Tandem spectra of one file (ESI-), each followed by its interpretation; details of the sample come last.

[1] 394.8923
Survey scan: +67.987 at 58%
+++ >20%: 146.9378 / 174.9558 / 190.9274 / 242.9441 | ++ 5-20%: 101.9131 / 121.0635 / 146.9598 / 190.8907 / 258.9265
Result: Reads as inorganic or metal-containing ion. Estimated probability 0.80. Eluted at 6.0 min. Energy setting: 25.

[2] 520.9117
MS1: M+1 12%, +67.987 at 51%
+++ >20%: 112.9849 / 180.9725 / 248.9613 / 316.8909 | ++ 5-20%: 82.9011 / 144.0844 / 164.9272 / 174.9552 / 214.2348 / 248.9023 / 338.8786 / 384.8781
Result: Reads as inorganic or metal-containing ion. Estimated probability 0.80. Eluted at 6.0 min. Energy setting: 25.

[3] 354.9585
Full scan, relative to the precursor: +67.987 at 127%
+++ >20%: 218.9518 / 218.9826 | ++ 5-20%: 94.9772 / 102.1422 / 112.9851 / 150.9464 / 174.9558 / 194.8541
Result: Reads as inorganic or metal-containing ion. Estimated probability 0.80. Eluted at 6.0 min. Energy setting: 25.

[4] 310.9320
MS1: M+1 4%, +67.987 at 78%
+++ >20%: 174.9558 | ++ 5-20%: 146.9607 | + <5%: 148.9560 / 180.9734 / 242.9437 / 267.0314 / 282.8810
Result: Reads as inorganic or metal-containing ion. Estimated probability 0.80. Eluted at 6.0 min. Energy setting: 25.

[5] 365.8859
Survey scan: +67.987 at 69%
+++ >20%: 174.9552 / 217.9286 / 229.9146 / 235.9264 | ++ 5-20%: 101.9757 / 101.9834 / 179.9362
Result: Reads as inorganic or metal-containing ion. Estimated probability 0.80. Eluted at 6.0 min. Energy setting: 25.

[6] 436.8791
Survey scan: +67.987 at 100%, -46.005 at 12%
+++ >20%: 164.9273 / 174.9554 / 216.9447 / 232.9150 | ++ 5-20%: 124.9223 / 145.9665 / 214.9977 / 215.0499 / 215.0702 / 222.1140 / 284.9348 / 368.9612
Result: Reads as inorganic or metal-containing ion. Estimated probability 0.80. Eluted at 6.0 min. Energy setting: 25.

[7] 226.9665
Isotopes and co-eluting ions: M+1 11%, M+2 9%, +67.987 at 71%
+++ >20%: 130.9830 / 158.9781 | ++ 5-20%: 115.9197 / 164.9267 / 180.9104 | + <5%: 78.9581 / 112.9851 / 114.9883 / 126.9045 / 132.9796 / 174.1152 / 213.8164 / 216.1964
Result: Reads as inorganic or metal-containing ion. Estimated probability 0.80. Eluted at 6.0 min. Energy setting: 25.

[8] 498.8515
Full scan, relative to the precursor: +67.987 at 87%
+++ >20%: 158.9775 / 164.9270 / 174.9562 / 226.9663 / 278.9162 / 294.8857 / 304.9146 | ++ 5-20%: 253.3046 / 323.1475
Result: Reads as inorganic or metal-containing ion. Estimated probability 0.80. Eluted at 6.0 min. Energy setting: 25.

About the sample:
Organism: Homo sapiens
Acquired on: ABI Sciex 6600 TripleTOF
Sample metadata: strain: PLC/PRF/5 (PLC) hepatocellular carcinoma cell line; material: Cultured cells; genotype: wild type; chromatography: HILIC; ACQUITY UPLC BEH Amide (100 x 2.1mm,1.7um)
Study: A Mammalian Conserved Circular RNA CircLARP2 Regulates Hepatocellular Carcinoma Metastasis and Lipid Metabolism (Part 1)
